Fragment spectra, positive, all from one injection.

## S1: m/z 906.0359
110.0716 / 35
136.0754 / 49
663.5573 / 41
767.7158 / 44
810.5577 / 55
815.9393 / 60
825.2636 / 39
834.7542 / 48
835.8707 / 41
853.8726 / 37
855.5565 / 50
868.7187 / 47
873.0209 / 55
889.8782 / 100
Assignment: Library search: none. Formula: undetermined. The spectrum may be mixed. Eluted at 9.5 min. CE 15.

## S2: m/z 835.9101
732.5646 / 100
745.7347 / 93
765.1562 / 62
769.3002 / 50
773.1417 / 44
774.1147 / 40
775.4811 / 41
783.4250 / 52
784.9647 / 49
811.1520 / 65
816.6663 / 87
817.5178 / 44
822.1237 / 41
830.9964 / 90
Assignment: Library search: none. Formula: undetermined. The spectrum may be mixed. Eluted at 9.6 min. CE 15.

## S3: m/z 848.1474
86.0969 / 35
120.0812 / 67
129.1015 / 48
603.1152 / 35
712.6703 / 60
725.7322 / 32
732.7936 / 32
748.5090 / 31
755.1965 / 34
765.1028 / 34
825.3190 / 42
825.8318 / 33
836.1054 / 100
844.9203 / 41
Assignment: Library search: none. Formula: undetermined. The spectrum may be mixed. Eluted at 9.6 min. CE 15.

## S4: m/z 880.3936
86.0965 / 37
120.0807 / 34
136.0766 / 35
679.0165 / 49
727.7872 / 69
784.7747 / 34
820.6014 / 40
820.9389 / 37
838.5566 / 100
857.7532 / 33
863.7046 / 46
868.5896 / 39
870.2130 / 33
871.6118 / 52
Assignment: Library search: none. Formula: undetermined. The spectrum may be mixed. Eluted at 9.7 min. CE 15.

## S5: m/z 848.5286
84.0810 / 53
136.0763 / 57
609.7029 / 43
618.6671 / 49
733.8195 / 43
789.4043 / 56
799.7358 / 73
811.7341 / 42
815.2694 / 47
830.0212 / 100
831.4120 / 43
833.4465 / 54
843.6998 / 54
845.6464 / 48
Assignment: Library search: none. Formula: undetermined. The spectrum may be mixed. Eluted at 9.7 min. CE 15.

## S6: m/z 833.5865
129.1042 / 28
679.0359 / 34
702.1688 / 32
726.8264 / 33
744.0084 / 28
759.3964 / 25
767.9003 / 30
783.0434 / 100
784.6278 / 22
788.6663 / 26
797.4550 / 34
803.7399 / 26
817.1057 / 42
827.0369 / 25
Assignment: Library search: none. Formula: undetermined. The spectrum may be mixed. Eluted at 9.7 min. CE 15.

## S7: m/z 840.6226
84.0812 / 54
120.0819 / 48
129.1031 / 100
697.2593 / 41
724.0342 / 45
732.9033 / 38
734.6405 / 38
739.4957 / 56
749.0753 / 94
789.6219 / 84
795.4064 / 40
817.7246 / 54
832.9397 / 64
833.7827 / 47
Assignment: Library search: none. Formula: undetermined. The spectrum may be mixed. Eluted at 9.7 min. CE 15.

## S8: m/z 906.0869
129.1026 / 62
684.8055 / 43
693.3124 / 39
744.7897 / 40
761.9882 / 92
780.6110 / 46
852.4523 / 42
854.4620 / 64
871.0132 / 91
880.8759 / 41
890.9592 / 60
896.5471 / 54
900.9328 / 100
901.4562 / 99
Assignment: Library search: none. Formula: undetermined. The spectrum may be mixed. Eluted at 9.8 min. CE 15.

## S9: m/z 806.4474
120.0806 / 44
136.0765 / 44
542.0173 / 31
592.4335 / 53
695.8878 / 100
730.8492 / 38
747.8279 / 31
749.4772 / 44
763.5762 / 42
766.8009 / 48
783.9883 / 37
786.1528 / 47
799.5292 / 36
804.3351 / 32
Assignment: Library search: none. Formula: undetermined. The spectrum may be mixed. Eluted at 9.8 min. CE 15.

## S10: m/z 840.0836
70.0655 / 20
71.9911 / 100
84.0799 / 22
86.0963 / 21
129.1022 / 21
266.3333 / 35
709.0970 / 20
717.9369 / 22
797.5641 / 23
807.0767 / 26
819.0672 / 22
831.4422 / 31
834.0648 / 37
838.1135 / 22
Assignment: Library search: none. Formula: undetermined. The spectrum may be mixed. Eluted at 9.8 min. CE 15.

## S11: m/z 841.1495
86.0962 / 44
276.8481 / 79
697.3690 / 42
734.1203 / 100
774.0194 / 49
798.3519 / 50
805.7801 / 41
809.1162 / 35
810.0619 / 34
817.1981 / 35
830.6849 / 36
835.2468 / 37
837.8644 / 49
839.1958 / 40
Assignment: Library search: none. Formula: undetermined. Losses from the precursor: CH4O to 809.1162. The spectrum may be mixed. Eluted at 9.9 min. CE 15.

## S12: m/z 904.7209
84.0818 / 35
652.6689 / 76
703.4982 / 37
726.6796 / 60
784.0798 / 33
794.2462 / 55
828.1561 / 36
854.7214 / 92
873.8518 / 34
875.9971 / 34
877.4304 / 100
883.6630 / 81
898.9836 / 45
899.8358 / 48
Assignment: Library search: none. Formula: undetermined. The spectrum may be mixed. Eluted at 9.9 min. CE 15.

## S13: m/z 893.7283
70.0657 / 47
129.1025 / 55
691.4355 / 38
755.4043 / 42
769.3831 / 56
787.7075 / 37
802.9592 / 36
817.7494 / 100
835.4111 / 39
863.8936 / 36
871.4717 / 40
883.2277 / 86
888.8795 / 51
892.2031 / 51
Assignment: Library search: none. Formula: undetermined. The spectrum may be mixed. Eluted at 9.9 min. CE 15.

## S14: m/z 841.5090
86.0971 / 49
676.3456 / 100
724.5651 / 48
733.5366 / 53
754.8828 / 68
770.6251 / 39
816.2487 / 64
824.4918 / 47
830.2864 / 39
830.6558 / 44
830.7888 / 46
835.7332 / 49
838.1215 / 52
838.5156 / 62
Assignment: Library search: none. Formula: undetermined. The spectrum may be mixed. Eluted at 9.9 min. CE 15.

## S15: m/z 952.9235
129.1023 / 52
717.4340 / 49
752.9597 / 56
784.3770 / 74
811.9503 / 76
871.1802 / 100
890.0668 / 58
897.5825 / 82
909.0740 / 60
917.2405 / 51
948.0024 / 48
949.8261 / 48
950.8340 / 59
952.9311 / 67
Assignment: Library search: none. Formula: undetermined. The spectrum may be mixed. Eluted at 9.9 min. CE 15.

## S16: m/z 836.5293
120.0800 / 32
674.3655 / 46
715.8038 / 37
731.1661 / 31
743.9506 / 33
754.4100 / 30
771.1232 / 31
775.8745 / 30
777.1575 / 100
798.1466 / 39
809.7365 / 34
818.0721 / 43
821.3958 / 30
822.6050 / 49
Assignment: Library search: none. Formula: undetermined. The spectrum may be mixed. Eluted at 9.9 min. CE 15.

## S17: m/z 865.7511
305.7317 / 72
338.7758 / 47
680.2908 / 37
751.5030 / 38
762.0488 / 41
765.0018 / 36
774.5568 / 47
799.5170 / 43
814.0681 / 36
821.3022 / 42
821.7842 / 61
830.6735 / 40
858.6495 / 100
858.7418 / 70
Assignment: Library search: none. Formula: undetermined. The spectrum may be mixed. Eluted at 10.0 min. CE 15.

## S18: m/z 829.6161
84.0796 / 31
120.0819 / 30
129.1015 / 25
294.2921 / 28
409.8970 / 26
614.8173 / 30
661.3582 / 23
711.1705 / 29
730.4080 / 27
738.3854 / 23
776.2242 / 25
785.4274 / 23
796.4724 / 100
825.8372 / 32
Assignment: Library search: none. Formula: undetermined. The spectrum may be mixed. Eluted at 10.1 min. CE 15.

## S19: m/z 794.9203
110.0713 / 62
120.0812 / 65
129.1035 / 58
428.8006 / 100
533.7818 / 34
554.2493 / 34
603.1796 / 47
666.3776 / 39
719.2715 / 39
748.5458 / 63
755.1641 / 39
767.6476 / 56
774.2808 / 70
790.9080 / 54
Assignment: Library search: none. Formula: undetermined. The spectrum may be mixed. Eluted at 10.2 min. CE 15.

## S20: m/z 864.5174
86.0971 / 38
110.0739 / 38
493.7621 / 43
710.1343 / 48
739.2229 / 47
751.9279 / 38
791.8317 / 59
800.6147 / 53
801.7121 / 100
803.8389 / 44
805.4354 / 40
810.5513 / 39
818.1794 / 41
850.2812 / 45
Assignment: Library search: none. Formula: undetermined. Losses from the precursor: C3H9N to 805.4354. The spectrum may be mixed. Eluted at 10.3 min. CE 15.

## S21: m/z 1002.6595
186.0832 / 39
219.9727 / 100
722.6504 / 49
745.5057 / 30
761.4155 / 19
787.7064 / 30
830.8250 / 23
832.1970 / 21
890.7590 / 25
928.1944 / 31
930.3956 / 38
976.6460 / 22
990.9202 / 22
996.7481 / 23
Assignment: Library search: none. Formula: undetermined. The spectrum may be mixed. Eluted at 10.3 min. CE 15.

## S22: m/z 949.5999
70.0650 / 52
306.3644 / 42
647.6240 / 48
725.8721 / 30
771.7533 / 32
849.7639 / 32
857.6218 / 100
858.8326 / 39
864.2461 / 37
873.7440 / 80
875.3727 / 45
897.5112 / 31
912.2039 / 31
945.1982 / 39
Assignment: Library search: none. Formula: undetermined. The spectrum may be mixed. Eluted at 10.4 min. CE 15.

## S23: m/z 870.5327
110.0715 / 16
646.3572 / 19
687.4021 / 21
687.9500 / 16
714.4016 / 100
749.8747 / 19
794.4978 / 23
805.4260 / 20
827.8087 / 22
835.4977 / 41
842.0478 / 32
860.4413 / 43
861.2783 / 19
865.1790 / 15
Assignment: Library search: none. Formula: undetermined. Losses from the precursor: H2O + NH3 to 835.4977. The spectrum may be mixed. Eluted at 10.4 min. CE 15.

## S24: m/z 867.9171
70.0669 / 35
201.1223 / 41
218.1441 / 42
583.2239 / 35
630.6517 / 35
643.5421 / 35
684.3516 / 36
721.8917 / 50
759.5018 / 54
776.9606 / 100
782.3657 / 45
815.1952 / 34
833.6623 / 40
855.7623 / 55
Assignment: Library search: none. Formula: undetermined. The spectrum may be mixed. Eluted at 10.4 min. CE 15.

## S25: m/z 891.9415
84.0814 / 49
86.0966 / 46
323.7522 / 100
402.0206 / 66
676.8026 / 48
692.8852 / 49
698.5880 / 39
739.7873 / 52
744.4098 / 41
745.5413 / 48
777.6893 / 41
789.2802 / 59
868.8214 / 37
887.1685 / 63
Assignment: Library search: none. Formula: undetermined. The spectrum may be mixed. Eluted at 10.5 min. CE 15.

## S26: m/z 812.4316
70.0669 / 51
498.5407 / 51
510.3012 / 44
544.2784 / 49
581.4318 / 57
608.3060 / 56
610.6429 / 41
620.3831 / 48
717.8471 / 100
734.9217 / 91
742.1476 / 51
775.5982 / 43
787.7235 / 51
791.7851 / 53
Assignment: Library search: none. Formula: undetermined. The spectrum may be mixed. Eluted at 10.5 min. CE 15.

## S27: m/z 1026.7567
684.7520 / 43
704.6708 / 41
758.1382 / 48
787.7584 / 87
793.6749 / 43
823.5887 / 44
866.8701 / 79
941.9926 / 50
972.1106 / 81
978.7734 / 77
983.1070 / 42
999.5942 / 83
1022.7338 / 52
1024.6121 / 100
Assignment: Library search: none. Formula: undetermined. The spectrum may be mixed. Eluted at 10.5 min. CE 15.

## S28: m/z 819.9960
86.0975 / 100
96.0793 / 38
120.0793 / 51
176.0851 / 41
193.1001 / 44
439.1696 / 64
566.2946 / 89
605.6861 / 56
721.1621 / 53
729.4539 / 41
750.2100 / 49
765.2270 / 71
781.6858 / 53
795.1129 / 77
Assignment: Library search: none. Formula: undetermined. The spectrum may be mixed. Eluted at 10.6 min. CE 15.

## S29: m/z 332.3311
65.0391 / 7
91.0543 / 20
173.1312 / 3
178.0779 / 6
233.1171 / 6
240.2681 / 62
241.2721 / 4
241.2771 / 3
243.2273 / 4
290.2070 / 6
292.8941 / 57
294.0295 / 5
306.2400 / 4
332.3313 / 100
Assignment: Tentatively Benzyl-dimethyl-tetradecylammonium, CCCCCCCCCCCCCC[N+](C)(C)Cc1ccccc1 or a related isomer (C23H42N, [M]+). Class: Benzene and substituted derivatives. (p = 0.57). Eluted at 10.6 min. CE 15.
Candidates, with the chance of each: Benzyl-dimethyl-tetradecylammonium, CCCCCCCCCCCCCC[N+](C)(C)Cc1ccccc1 as [M]+: 57% | Piptamine(antibiotic), CCCCCCCCCCCCCCCN(C)Cc1ccccc1 as [M+H]+: 6% | N-benzylhexadecan-1-amine, CCCCCCCCCCCCCCCCNCc1ccccc1 as [M+H]+: 5% | not listed: 32%
Fragment ions: m/z 332.3313 precursor | m/z 240.2681 C16H34N+ (loss of C7H8) | m/z 173.1312 C13H17+ | m/z 91.0543 C7H7+ | m/z 65.0391 C5H5+

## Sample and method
Mass spectrometer: Waters SYNAPT G2-S
